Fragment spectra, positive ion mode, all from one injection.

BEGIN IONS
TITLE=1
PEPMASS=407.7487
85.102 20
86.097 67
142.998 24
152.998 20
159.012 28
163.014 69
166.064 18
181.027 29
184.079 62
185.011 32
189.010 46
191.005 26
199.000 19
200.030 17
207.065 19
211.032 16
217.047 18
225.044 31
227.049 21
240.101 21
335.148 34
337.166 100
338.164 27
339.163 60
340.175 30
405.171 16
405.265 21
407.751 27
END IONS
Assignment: Unknown. It comes off at 12.9 min.

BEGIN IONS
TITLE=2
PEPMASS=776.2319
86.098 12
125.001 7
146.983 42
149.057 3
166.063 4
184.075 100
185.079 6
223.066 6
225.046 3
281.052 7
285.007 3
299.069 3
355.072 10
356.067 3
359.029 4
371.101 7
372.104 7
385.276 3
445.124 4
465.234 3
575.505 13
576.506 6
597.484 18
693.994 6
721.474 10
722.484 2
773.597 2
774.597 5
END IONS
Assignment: Reads as siloxane background ion. A better scan would help confirm this. (p = 0.93). It comes off at 13.0 min.

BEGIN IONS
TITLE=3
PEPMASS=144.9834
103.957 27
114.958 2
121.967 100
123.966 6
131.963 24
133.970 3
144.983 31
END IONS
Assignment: Tentative composition C5H2N2NaS+. The call may need more than this one scan. Much of the strong signal is not assigned to this ion. It comes off at 13.1 min.

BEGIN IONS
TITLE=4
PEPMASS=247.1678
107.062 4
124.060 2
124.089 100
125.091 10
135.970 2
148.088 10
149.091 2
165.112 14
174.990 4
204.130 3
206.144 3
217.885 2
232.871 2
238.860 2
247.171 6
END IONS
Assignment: Tentative composition C12H19N6+. A better scan would help confirm this. (p = 0.83). It comes off at 13.1 min.
Peak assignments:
- m/z 124.089 C6H10N3+
- m/z 148.088 C8H10N3+
- m/z 247.171 C12H19N6+ precursor

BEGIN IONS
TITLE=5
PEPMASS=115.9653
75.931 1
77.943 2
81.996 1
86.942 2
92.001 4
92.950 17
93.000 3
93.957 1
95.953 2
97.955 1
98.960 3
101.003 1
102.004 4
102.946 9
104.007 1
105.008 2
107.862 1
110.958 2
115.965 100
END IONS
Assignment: Reads as inorganic or metal-containing ion. (p = 0.80). It comes off at 13.2 min.

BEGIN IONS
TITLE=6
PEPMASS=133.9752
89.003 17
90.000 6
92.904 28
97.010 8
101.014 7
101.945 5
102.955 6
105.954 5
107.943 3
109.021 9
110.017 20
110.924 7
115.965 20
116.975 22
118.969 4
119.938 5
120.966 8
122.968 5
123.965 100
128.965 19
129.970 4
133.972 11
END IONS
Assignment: Reads as inorganic or metal-containing ion. A better scan would help confirm this. (p = 0.78). It comes off at 13.2 min.

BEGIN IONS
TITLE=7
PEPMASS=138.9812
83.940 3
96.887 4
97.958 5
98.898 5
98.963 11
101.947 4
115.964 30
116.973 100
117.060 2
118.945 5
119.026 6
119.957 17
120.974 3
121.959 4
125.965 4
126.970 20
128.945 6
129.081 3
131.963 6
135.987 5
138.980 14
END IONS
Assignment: Reads as inorganic or metal-containing ion. (p = 0.80). It comes off at 13.2 min.

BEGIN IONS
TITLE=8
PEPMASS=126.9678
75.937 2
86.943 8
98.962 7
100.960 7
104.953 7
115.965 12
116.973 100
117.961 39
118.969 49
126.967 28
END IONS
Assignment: Reads as inorganic or metal-containing ion. (p = 0.80). It comes off at 13.2 min.

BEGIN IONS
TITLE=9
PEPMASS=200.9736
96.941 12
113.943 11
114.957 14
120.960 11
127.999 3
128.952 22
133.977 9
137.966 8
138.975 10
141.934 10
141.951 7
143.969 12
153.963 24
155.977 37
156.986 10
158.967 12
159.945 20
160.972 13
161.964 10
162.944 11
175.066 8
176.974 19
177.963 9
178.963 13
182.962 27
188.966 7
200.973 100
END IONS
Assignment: Reads as inorganic or metal-containing ion. (p = 0.65). It comes off at 13.3 min.

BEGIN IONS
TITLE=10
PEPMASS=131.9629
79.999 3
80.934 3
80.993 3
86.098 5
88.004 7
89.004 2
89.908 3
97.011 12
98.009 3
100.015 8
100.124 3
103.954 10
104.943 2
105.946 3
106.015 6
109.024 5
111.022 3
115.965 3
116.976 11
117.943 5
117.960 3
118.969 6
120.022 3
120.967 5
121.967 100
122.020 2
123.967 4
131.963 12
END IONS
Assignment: Reads as inorganic or metal-containing ion. A better scan would help confirm this. (p = 0.78). It comes off at 13.3 min.

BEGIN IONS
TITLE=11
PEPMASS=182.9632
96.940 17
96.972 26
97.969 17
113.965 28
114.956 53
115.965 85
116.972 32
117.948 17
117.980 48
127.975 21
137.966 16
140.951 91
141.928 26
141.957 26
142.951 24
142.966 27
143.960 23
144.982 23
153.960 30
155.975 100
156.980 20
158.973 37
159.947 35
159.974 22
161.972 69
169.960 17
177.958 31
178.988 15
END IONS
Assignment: Reads as inorganic or metal-containing ion. A better scan would help confirm this. (p = 0.78). It comes off at 13.3 min.

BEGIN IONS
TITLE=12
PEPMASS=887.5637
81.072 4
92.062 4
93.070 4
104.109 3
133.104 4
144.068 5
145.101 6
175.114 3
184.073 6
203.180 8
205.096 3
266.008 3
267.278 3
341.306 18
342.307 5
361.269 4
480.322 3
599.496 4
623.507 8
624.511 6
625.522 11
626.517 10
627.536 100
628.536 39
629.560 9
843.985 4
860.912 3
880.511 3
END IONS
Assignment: Tentative composition C47H84O13P+. It comes off at 13.3 min.

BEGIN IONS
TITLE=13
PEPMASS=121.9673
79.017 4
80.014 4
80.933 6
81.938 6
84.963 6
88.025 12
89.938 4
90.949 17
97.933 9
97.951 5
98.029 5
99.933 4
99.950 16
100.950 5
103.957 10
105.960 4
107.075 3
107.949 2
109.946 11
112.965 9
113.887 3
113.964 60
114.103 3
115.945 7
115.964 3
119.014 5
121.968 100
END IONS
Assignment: Reads as inorganic or metal-containing ion. (p = 0.80). It comes off at 13.3 min.

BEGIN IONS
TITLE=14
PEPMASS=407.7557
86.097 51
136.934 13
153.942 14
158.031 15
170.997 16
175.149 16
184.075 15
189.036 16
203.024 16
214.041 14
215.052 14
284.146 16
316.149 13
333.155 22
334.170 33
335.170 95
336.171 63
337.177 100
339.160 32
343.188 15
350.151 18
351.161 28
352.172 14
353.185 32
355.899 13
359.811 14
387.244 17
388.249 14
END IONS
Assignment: No confident match or formula. It comes off at 13.3 min.

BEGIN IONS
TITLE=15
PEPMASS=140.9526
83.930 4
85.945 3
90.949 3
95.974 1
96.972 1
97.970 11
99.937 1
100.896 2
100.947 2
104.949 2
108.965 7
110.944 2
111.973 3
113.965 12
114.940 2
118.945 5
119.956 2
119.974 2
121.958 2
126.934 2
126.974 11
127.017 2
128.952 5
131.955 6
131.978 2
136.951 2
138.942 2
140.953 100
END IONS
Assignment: Reads as inorganic or metal-containing ion. (p = 0.65). It comes off at 13.4 min.

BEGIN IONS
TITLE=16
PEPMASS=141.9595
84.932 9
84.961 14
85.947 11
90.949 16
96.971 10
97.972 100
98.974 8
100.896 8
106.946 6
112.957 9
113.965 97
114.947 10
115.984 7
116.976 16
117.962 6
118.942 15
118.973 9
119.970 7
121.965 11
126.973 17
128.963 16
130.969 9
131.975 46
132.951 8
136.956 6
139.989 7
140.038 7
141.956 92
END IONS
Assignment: Reads as inorganic or metal-containing ion. (p = 0.80). It comes off at 13.4 min.

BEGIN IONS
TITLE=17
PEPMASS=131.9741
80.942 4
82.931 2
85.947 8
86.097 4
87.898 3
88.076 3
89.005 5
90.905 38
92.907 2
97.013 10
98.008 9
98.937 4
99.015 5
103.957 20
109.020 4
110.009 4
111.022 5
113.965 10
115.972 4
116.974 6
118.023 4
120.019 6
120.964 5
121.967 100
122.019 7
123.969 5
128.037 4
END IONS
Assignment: Reads as inorganic or metal-containing ion. (p = 0.80). It comes off at 13.4 min.

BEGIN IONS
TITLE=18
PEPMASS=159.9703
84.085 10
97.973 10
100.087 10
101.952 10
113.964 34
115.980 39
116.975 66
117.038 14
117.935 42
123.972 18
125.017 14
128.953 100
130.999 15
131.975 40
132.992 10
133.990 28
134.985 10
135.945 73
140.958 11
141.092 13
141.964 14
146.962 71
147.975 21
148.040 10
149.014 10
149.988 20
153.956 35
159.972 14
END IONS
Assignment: Reads as inorganic or metal-containing ion. (p = 0.65). It comes off at 13.5 min.

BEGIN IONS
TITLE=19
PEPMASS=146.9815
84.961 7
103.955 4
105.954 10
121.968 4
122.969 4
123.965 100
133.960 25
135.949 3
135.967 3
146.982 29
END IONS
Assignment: Reads as inorganic or metal-containing ion. (p = 0.80). It comes off at 13.5 min.

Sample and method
Sample origin: Mus musculus
Mass spectrometer: maXis 4G
Study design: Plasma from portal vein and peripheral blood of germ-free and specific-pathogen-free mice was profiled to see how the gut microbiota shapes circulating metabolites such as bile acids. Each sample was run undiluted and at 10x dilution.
Extract: methanol
Material: portal vein blood plasma
Dose: 10x dilution
Setting: specific-pathogen-free
Data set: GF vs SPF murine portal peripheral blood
